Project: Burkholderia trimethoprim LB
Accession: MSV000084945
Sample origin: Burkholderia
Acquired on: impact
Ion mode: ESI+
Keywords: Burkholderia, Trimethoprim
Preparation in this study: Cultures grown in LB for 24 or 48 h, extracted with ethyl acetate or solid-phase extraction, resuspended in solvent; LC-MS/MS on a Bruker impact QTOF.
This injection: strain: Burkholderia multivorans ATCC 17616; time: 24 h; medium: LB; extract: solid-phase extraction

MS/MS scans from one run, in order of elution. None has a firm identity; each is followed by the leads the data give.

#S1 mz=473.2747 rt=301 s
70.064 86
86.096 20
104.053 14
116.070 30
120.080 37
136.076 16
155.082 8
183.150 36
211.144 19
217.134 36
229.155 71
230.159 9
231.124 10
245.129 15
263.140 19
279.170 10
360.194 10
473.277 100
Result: Fragments with one fitting formula: 116.070 C5H10NO2+, 86.096 C5H12N+, 70.064 C4H8N+. Commonly read as 86.096 (leucine or isoleucine immonium), 70.064 (proline immonium), though other structures fit. No confident formula. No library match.

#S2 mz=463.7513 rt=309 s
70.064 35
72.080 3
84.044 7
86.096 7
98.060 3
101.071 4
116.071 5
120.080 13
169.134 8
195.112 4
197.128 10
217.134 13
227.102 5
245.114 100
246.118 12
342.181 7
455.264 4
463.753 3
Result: Fragments with one fitting formula: 116.071 C5H10NO2+, 86.096 C5H12N+, 84.044 C4H6NO+, 70.064 C4H8N+. Commonly read as 70.064 (proline immonium), though other structures fit. No confident formula. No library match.

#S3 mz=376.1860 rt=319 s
70.064 91 C4H8N+
71.067 5
72.080 9 C4H10N+
84.044 12 C4H6NO+
86.096 7 C5H12N+
91.054 6 C7H7+
102.056 7 C4H8NO2+
120.081 100
121.084 9
136.075 47 C8H10NO+
166.086 23 C9H12NO2+
169.134 24 C9H17N2O+
197.129 15 C10H17N2O2+
229.155 13 C11H21N2O3+
233.129 16 C13H17N2O2+
261.124 13 C14H17N2O3+
263.140 28 C14H19N2O3+
326.171 8 C15H24N3O5+
Result: C19H26N3O5+; most likely C19H25N3O5 as [M+H]+. No structure assigned.

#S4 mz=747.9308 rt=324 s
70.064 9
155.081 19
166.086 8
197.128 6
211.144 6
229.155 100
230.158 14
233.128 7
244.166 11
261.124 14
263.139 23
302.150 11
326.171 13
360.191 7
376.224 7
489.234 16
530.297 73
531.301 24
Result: Fragments with one fitting formula: 70.064 C4H8N+. No confident formula. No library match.

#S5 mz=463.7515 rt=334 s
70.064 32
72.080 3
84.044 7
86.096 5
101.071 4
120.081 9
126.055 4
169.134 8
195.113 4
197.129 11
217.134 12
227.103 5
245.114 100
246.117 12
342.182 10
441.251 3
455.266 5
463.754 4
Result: Fragments with one fitting formula: 84.044 C4H6NO+, 70.064 C4H8N+. Commonly read as 70.064 (proline immonium), though other structures fit. No confident formula. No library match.

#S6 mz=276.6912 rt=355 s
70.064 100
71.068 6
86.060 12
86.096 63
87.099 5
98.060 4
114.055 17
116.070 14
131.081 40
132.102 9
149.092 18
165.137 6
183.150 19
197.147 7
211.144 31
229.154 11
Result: Fragments with one fitting formula: 70.064 C4H8N+. Commonly read as 70.064 (proline immonium), though other structures fit. No confident formula. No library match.

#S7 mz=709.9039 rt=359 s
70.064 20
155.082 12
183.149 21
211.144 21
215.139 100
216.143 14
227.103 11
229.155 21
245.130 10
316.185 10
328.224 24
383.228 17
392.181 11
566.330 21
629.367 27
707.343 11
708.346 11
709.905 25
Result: Fragments with one fitting formula: 70.064 C4H8N+. Commonly read as 70.064 (proline immonium), though other structures fit. No confident formula. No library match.

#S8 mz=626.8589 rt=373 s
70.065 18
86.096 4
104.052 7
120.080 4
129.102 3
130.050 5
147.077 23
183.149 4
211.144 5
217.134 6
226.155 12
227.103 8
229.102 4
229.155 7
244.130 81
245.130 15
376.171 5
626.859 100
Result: Fragments with one fitting formula: 130.050 C5H8NO3+, 86.096 C5H12N+, 70.065 C4H8N+. Commonly read as 70.065 (proline immonium), though other structures fit. No confident formula. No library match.

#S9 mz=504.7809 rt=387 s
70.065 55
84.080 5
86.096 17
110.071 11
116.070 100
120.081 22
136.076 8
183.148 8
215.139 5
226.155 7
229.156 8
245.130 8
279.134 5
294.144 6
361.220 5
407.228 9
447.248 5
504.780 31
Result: Fragments with one fitting formula: 136.076 C8H10NO+, 116.070 C5H10NO2+, 110.071 C5H8N3+, 86.096 C5H12N+, 84.080 C5H10N+, 70.065 C4H8N+. Commonly read as 86.096 (leucine or isoleucine immonium), 70.065 (proline immonium), though other structures fit. No confident formula. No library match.

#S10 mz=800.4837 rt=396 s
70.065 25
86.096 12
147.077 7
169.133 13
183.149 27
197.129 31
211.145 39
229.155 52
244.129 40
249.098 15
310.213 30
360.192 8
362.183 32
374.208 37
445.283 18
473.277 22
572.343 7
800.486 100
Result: Fragments with one fitting formula: 86.096 C5H12N+, 70.065 C4H8N+. Commonly read as 86.096 (leucine or isoleucine immonium), 70.065 (proline immonium), though other structures fit. No confident formula. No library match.

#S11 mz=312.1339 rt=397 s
70.065 7 C4H8N+
146.059 7 C9H8NO+
156.081 35 C11H10N+
168.081 9 C12H10N+
188.071 5 C11H10NO2+
194.096 7 C14H12N+
222.092 6 C15H12NO+
244.167 5
295.109 37
312.135 100 C17H18N3O3+ precursor
Result: The ion is C17H18N3O3+.

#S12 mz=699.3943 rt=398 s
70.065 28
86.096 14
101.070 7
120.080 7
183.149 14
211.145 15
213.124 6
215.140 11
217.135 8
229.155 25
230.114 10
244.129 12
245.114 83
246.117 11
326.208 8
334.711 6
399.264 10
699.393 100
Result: Fragments with one fitting formula: 101.070 C4H9N2O+, 86.096 C5H12N+, 70.065 C4H8N+. Commonly read as 86.096 (leucine or isoleucine immonium), 70.065 (proline immonium), though other structures fit. No confident formula. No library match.

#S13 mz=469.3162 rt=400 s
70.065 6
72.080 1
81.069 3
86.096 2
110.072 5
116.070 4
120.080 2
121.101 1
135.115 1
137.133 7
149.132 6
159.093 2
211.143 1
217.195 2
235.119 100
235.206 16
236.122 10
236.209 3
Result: Fragments with one fitting formula: 149.132 C11H17+, 137.133 C10H17+, 70.065 C4H8N+. No confident formula. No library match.

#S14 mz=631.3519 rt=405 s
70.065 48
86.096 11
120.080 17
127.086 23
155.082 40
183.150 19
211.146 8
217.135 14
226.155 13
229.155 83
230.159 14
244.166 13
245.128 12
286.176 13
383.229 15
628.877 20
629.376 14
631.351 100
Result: Fragments with one fitting formula: 86.096 C5H12N+, 70.065 C4H8N+. Commonly read as 70.065 (proline immonium), though other structures fit. No confident formula. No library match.

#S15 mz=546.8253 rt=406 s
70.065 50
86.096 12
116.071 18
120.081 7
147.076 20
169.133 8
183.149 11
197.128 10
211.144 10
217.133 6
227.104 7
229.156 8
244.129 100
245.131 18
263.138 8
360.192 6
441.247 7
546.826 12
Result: Fragments with one fitting formula: 116.071 C5H10NO2+, 86.096 C5H12N+, 70.065 C4H8N+. Commonly read as 70.065 (proline immonium), though other structures fit. No confident formula. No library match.

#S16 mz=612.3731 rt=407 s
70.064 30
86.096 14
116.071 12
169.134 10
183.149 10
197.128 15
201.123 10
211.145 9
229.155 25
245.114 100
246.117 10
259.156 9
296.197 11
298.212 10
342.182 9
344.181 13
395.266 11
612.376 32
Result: Fragments with one fitting formula: 116.071 C5H10NO2+, 86.096 C5H12N+, 70.064 C4H8N+. Commonly read as 70.064 (proline immonium), though other structures fit. No confident formula. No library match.

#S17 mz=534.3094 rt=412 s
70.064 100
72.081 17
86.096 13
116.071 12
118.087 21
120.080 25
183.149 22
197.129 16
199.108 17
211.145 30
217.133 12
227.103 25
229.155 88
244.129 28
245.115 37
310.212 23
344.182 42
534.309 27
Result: Fragments with one fitting formula: 118.087 C5H12NO2+, 116.071 C5H10NO2+, 86.096 C5H12N+, 72.081 C4H10N+, 70.064 C4H8N+. Commonly read as 70.064 (proline immonium), though other structures fit. No confident formula. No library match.

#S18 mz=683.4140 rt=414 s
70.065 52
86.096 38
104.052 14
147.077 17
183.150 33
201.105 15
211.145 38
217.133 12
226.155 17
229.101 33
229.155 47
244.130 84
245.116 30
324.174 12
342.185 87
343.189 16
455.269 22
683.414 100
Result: Fragments with one fitting formula: 86.096 C5H12N+, 70.065 C4H8N+. Commonly read as 86.096 (leucine or isoleucine immonium), 70.065 (proline immonium), though other structures fit. No confident formula. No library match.

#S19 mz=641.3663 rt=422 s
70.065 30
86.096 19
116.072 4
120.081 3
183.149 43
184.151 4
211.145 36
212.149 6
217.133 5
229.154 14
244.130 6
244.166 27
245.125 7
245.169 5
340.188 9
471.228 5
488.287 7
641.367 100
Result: Fragments with one fitting formula: 86.096 C5H12N+, 70.065 C4H8N+. Commonly read as 86.096 (leucine or isoleucine immonium), 70.065 (proline immonium), though other structures fit. No confident formula. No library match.

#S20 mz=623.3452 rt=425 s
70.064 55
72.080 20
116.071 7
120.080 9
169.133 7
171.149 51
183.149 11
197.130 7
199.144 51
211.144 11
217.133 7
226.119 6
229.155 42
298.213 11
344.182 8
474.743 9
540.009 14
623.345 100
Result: Fragments with one fitting formula: 116.071 C5H10NO2+, 72.080 C4H10N+, 70.064 C4H8N+. Commonly read as 70.064 (proline immonium), though other structures fit. No confident formula. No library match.

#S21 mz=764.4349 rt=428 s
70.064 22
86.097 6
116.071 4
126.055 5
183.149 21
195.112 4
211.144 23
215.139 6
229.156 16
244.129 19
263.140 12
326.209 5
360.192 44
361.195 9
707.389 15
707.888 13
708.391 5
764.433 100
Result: Fragments with one fitting formula: 116.071 C5H10NO2+, 86.097 C5H12N+, 70.064 C4H8N+. Commonly read as 70.064 (proline immonium), though other structures fit. No confident formula. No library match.

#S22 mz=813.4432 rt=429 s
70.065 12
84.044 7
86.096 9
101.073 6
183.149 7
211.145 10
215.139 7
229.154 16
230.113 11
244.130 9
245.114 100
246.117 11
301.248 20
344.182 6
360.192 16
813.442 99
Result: Fragments with one fitting formula: 86.096 C5H12N+, 84.044 C4H6NO+, 70.065 C4H8N+. No confident formula. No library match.

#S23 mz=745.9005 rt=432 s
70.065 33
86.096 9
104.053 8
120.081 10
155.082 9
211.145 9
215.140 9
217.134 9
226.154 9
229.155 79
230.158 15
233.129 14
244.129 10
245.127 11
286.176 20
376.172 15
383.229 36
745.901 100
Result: Fragments with one fitting formula: 86.096 C5H12N+, 70.065 C4H8N+. Commonly read as 70.065 (proline immonium), though other structures fit. No confident formula. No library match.

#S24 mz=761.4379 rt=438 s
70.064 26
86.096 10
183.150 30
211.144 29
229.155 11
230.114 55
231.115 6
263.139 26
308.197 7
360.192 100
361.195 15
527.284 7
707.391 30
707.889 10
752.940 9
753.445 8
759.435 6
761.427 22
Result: Fragments with one fitting formula: 86.096 C5H12N+, 70.064 C4H8N+. Commonly read as 70.064 (proline immonium), though other structures fit. No confident formula. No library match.

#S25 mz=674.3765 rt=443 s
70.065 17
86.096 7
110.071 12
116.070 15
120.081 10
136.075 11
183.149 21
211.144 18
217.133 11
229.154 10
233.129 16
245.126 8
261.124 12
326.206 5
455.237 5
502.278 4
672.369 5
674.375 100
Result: Fragments with one fitting formula: 116.070 C5H10NO2+, 86.096 C5H12N+, 70.065 C4H8N+. Commonly read as 86.096 (leucine or isoleucine immonium), 70.065 (proline immonium), though other structures fit. No confident formula. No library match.
